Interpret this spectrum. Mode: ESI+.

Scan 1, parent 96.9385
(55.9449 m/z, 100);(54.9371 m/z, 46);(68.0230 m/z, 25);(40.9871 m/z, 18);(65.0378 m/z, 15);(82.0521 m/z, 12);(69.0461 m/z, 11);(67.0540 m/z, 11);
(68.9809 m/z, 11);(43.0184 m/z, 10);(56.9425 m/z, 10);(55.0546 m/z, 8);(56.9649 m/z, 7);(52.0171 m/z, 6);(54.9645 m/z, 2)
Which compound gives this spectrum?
Reads as inorganic or metal-containing ion. This scan alone may not settle the call. (p = 0.70).

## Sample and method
Species: Homo sapiens
Acquired on: 6545 Q-TOF LC/MS
Dose: 25 uL injection
Study: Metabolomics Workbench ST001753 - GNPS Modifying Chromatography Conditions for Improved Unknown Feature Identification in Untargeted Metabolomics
Keywords: GNPS
Repository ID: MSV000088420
